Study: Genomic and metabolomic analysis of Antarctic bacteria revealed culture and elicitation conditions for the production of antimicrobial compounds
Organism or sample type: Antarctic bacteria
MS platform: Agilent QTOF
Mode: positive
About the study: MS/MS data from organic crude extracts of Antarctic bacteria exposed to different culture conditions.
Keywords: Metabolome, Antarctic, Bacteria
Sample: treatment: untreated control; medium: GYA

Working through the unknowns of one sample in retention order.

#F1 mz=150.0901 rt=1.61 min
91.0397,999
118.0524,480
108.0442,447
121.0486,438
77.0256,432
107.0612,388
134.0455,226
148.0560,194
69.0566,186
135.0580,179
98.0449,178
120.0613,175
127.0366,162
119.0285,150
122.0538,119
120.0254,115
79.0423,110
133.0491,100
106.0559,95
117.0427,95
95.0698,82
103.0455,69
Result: Tentative composition C9H12NO+. Much of the strong signal is not assigned to this ion.

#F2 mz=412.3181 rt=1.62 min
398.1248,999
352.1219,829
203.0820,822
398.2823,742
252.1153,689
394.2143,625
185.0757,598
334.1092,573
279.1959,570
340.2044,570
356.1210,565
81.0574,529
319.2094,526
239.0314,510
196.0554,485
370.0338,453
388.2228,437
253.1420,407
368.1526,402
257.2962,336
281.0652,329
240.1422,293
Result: The ion is C27H42NO2+. A better scan would help confirm this.

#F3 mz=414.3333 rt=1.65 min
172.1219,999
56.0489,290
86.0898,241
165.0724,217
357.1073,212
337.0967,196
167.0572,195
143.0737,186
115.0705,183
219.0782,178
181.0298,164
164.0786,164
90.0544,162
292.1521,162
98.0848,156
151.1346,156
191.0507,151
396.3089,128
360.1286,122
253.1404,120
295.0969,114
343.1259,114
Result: Tentative composition C27H44NO2+. A better scan would help confirm this.

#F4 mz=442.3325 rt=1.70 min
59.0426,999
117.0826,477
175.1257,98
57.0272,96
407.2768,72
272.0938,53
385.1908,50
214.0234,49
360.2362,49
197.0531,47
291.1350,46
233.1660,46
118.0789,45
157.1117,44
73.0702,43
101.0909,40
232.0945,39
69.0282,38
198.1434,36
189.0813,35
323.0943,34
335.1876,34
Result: Tentative composition C21H48NO8+. A better scan would help confirm this. Much of the strong signal is not assigned to this ion.

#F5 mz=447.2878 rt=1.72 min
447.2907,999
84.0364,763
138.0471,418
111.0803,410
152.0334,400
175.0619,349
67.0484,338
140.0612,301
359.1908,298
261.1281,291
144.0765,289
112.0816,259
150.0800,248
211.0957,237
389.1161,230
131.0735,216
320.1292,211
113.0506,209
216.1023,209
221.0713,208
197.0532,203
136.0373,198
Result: Tentative composition C21H44NaO8+. Another ion of the same compound would help confirm this. Much of the strong signal is not assigned to this ion.

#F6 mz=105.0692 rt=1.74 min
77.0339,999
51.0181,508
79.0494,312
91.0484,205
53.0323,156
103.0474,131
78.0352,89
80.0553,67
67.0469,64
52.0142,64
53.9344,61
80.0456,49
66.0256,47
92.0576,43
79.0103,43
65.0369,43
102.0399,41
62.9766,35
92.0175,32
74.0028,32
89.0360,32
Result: The ion is C8H9+. A better scan would help confirm this. Much of the strong signal is not assigned to this ion.

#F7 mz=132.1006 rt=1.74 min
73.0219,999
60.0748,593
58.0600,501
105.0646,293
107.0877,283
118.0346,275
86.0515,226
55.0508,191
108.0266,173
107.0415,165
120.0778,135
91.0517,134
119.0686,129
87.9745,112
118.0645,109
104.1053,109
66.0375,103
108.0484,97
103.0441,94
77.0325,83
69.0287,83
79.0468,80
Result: Neutral losses: CO to 104.1053. Small ions: 104.1053 C5H14NO+.

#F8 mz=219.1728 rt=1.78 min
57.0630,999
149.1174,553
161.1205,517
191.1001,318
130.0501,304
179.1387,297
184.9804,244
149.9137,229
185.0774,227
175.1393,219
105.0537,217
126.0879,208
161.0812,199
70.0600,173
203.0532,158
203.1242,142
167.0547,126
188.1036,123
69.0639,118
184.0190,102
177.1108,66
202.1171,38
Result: The ion is C15H23O+. A better scan would help confirm this.
